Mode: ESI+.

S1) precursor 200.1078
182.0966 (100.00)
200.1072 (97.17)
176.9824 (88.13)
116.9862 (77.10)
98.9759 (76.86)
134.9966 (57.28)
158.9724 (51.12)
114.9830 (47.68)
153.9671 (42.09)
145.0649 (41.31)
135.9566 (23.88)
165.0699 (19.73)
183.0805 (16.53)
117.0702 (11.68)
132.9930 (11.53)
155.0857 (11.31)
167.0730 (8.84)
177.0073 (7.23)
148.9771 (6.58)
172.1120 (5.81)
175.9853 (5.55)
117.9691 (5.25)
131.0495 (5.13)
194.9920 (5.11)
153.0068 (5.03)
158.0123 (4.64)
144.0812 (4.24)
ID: Best ion formula, uncertain: C13H14NO+. The call may need more than this one scan. Much of the strong signal is not assigned to this ion. RT 0.3 min.

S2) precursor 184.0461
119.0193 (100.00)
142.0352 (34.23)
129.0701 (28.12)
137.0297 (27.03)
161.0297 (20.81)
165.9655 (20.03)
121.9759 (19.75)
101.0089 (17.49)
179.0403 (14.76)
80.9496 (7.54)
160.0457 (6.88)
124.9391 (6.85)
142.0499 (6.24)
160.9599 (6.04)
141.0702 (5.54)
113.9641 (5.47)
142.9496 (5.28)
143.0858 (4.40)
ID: Probably not a sample metabolite as such: magnesium adduct ion, MgC6H10NO4+. RT 0.3 min.

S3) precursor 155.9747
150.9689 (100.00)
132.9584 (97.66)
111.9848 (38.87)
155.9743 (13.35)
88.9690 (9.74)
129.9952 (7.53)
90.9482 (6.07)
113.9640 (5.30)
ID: Likely inorganic or metal-containing ion. RT 0.3 min.

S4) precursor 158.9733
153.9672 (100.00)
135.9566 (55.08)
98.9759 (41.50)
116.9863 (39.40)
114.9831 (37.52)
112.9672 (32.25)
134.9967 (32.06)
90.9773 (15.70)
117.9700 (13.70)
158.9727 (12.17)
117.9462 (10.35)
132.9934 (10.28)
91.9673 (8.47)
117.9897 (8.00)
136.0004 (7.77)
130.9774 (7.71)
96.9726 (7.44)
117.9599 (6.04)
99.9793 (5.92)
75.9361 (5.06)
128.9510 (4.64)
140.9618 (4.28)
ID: Likely inorganic or metal-containing ion. RT 0.3 min.

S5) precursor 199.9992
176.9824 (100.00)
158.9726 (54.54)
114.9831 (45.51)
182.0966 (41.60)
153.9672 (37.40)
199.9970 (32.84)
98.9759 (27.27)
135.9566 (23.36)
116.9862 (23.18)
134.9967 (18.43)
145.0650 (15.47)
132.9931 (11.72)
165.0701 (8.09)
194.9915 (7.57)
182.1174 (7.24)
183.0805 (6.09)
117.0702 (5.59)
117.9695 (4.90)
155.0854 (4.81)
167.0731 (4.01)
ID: Likely inorganic or metal-containing ion. RT 0.3 min.

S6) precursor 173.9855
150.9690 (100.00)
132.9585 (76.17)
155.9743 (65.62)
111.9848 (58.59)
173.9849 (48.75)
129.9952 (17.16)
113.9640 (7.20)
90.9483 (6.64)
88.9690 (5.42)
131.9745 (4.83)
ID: Likely inorganic or metal-containing ion. RT 0.3 min.

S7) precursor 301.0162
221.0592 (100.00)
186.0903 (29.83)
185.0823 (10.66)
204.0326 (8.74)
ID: Formula candidates: C10H10ClN4O3S+ (score 0.41, explains 96%). Mass differences fit SO3 to 221.0592. RT 1.7 min.

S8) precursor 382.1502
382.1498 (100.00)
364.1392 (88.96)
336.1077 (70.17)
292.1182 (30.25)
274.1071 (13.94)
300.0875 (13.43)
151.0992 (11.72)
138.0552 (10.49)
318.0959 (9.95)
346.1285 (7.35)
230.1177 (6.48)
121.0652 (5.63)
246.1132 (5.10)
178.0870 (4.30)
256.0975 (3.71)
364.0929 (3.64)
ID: Likely formula C18H23NO8 ([M+H]+, ion C18H24NO8+). RT 3.0 min.
Peak formulas, by exact mass: 121.0652: C8H9O+ | 138.0552: C7H8NO2+ | 151.0992: C9H13NO+• | 178.0870: C10H12NO2+ | 230.1177: C14H16NO2+ (loss of C4H8O6) | 246.1132: C14H16NO3+ (loss of C4H8O5) | 256.0975: C15H14NO3+ (loss of C3H10O5) | 292.1182: C15H18NO5+ (loss of C3H6O3) | 300.0875: C16H14NO5+ (loss of C2H10O3) | 364.1392: C18H22NO7+ (loss of H2O) | 382.1498: precursor

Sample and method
Acquired on: Q Exactive
Run type: pooled QC
Method: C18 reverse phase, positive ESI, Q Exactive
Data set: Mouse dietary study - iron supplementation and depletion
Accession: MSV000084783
